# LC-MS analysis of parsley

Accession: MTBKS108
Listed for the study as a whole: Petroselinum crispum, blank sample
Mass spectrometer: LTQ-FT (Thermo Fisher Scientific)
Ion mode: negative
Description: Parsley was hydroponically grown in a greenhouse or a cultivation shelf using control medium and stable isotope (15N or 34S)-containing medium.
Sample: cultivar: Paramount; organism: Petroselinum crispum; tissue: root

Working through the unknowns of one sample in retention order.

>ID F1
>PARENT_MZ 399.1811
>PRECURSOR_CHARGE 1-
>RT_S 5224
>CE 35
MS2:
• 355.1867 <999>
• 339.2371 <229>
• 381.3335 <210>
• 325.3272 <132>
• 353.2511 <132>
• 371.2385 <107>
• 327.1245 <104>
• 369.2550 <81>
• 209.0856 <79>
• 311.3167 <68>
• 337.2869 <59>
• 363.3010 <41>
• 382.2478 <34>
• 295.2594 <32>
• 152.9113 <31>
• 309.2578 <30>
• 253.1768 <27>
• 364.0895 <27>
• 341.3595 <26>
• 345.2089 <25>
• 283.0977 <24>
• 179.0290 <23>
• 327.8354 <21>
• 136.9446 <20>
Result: Ion formula probably C23H27O6-.

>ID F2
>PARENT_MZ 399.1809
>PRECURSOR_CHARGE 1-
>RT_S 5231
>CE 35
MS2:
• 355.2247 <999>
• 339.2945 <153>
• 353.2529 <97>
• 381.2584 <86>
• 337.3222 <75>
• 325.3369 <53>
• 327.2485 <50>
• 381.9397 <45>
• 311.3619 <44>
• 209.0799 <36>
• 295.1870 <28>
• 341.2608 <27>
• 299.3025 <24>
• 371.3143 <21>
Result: Ion formula probably C23H27O6-. This ion alone may not settle the call. Some main peaks are unassigned, so the spectrum may be mixed.

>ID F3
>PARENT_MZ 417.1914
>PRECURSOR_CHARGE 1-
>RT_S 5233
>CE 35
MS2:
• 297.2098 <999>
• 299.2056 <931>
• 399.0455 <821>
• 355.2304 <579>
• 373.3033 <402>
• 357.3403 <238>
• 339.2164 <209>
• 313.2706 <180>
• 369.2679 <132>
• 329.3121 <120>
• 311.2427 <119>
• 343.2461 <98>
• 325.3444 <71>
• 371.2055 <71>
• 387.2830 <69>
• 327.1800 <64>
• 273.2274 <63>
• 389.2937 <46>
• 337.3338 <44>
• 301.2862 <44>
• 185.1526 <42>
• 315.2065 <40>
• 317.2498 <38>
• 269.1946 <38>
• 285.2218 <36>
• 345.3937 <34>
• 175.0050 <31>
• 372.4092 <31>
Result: Ion formula probably C23H29O7-. This scan alone may not settle the call. Some main peaks are unassigned, so the spectrum may be mixed.

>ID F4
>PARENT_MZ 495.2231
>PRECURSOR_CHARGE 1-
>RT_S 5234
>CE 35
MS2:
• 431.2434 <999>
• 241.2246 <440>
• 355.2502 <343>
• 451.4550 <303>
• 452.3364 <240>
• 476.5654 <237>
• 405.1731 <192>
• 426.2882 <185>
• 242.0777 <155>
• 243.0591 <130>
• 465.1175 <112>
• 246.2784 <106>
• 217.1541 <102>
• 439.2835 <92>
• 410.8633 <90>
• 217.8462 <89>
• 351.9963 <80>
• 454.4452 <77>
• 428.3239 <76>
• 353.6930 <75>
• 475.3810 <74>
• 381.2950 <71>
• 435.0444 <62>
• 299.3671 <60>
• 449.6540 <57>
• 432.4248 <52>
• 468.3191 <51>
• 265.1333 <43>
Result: Ion formula probably C25H35O10-. Some main peaks are unassigned, so the spectrum may be mixed.

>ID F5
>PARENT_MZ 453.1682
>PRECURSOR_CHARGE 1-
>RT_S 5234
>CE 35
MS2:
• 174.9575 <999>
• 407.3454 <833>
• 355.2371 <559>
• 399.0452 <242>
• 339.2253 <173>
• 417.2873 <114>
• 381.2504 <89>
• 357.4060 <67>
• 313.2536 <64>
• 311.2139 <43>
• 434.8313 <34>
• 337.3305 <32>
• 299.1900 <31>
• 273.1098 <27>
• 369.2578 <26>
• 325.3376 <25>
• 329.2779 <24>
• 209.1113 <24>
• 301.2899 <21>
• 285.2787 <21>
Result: Ion formula probably C23H30ClO7-. This ion alone may not settle the call. Some main peaks are unassigned, so the spectrum may be mixed.

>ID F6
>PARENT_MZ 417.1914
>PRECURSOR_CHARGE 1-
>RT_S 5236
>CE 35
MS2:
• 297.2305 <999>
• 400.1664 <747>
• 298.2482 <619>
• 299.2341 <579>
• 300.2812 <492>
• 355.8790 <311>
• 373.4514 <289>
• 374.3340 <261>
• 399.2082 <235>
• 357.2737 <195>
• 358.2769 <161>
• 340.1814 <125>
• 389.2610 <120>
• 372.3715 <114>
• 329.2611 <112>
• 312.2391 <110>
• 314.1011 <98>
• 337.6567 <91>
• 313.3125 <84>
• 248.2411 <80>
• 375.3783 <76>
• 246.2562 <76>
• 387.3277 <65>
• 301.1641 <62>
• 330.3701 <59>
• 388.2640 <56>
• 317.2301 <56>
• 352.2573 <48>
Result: Ion formula probably C23H29O7-. This scan alone may not settle the call. Some main peaks are unassigned, so the spectrum may be mixed.

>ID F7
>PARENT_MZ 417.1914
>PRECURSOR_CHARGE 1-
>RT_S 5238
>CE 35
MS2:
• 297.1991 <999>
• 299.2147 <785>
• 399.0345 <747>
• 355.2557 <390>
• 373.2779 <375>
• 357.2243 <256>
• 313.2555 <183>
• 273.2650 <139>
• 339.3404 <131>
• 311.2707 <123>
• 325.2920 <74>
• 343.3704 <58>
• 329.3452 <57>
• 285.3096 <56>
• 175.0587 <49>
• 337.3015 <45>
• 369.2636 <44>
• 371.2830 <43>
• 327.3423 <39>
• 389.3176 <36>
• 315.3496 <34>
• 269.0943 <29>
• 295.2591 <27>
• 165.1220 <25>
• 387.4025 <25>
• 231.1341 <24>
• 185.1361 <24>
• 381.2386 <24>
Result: Ion formula probably C23H29O7-. This scan alone may not settle the call. Some main peaks are unassigned, so the spectrum may be mixed.

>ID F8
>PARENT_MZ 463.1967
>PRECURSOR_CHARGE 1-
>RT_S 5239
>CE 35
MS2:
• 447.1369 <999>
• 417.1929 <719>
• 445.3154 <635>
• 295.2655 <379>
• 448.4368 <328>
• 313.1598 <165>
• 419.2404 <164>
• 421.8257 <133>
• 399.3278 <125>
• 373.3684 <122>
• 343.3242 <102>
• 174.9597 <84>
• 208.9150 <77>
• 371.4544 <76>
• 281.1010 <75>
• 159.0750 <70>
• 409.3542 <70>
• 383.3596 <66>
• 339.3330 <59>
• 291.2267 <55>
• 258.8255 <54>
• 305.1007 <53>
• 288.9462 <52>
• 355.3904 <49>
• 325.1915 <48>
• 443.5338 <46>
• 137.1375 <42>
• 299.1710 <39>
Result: Ion formula probably C24H31O9-. This ion alone may not settle the call. Some main peaks are unassigned, so the spectrum may be mixed.

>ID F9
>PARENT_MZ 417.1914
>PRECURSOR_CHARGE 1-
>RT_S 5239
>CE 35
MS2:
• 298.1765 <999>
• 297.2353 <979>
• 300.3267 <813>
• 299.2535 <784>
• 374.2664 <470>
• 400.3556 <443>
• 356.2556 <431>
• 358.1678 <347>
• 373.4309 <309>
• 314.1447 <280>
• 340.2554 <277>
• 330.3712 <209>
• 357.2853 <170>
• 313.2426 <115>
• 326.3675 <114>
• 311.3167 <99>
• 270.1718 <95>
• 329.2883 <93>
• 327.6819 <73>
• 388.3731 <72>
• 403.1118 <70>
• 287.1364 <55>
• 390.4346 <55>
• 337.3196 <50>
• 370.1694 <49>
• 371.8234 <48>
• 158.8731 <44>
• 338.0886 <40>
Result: Ion formula probably C23H29O7-. This scan alone may not settle the call. Some main peaks are unassigned, so the spectrum may be mixed.

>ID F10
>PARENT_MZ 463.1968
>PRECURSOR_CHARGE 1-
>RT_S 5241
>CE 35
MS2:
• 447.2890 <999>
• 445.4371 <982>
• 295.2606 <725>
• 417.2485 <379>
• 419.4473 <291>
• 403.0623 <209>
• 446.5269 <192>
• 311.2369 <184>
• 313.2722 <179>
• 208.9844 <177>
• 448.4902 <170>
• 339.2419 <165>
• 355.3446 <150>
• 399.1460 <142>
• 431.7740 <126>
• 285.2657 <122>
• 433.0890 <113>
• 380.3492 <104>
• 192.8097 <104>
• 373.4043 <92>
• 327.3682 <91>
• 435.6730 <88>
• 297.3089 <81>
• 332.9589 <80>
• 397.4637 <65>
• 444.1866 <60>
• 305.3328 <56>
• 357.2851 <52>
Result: Ion formula probably C24H31O9-. This ion alone may not settle the call. Some main peaks are unassigned, so the spectrum may be mixed.

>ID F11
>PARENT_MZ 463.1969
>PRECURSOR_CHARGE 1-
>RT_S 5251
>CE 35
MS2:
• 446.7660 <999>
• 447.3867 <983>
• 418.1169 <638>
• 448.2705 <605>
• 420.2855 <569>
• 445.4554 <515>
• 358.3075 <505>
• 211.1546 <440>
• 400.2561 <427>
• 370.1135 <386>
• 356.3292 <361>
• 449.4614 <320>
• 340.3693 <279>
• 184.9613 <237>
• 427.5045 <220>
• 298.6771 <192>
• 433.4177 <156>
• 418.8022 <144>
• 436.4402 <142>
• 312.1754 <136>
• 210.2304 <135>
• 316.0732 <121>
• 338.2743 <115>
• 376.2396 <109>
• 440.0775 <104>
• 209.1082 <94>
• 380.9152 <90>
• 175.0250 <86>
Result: Ion formula probably C24H31O9-. This ion alone may not settle the call. Some main peaks are unassigned, so the spectrum may be mixed.

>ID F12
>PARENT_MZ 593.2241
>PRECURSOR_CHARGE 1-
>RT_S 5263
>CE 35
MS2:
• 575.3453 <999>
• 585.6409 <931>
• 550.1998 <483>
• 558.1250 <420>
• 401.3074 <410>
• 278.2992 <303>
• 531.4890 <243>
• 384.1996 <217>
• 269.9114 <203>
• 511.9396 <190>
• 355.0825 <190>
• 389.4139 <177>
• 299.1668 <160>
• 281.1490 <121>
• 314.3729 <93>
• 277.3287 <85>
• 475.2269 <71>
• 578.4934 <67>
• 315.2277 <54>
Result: Ion formula probably C29H37O13-. Some main peaks are unassigned, so the spectrum may be mixed.

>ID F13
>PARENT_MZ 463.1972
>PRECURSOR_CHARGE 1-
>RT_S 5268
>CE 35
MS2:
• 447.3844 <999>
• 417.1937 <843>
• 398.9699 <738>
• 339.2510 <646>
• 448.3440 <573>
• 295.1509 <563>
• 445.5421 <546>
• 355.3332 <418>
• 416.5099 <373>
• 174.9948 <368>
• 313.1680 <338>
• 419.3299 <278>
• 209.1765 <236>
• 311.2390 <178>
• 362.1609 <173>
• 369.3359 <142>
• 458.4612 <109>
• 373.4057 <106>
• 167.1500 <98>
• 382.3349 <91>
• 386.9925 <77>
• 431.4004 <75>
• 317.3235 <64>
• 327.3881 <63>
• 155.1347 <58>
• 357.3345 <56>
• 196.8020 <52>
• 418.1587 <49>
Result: Ion formula probably C24H31O9-. Some main peaks are unassigned, so the spectrum may be mixed.

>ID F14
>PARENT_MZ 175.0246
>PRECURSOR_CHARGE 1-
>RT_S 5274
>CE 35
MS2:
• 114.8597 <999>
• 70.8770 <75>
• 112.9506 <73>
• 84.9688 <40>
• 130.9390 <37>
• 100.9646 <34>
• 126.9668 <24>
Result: Ion formula probably C6H7O6-. Some main peaks are unassigned, so the spectrum may be mixed.

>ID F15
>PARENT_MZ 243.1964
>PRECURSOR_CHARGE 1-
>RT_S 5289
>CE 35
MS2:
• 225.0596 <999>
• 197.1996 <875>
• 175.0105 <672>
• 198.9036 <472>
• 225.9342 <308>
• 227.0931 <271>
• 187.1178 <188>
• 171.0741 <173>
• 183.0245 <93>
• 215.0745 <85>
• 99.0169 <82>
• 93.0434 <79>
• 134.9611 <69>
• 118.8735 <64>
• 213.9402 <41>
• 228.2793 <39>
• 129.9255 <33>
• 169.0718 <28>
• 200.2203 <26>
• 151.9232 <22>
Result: Ion formula probably C14H27O3-. Some main peaks are unassigned, so the spectrum may be mixed.

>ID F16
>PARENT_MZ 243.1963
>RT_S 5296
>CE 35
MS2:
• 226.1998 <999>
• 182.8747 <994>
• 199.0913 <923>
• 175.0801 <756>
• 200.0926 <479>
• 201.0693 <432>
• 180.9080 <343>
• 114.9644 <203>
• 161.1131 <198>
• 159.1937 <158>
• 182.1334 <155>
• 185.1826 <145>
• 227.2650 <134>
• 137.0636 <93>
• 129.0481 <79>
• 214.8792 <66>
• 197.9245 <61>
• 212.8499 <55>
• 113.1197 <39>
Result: Ion formula probably C14H27O3-. Some main peaks are unassigned, so the spectrum may be mixed.

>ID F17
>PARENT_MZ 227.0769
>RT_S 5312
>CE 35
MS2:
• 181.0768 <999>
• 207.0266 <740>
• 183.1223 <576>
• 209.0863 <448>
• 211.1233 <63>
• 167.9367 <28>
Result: Ion formula probably C7H15O8-. Some main peaks are unassigned, so the spectrum may be mixed.

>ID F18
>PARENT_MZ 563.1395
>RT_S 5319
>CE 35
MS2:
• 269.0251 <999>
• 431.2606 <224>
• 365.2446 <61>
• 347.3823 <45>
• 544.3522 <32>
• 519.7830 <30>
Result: Ion formula probably C26H27O14-. This scan alone may not settle the call. Estimated probability 0.88. The spectrum may be mixed.
Ranked candidates for C26H28O14 [M-H]-: Apiin, O=c1cc(-c2ccc(O)cc2)oc2cc(OC3OC(CO)C(O)C(O)C3OC3OCC(O)(CO)C3O)cc(O)c12: 0.07 | O=c1cc(-c2ccc(OC3OC(CO)C(OC4OC(CO)C(O)C4O)C(O)C3O)cc2)oc2cc(O)cc(O)c12: 0.04 | O=c1cc(-c2ccc(O)cc2)oc2cc(OC3OC(CO)C(OC4OCC(O)(CO)C4O)C(O)C3O)cc(O)c12: 0.04 | lucidin 3-O-beta-primveroside, O=C1c2ccccc2C(=O)c2c1cc(OC1OC(COC3OCC(O)C(O)C3O)C(O)C(O)C1O)c(CO)c2O: 0.03 | O=c1c(-c2ccc(O)cc2)coc2cc(OC3OC(COC4OCC(O)C(O)C4O)C(O)C(O)C3O)cc(O)c12: 0.03 | not listed: 0.79

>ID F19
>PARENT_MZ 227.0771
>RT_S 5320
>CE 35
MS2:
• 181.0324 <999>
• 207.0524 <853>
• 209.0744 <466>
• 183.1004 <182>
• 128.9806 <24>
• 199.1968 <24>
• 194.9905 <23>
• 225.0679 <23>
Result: Ion formula probably C7H15O8-. Some main peaks are unassigned, so the spectrum may be mixed.
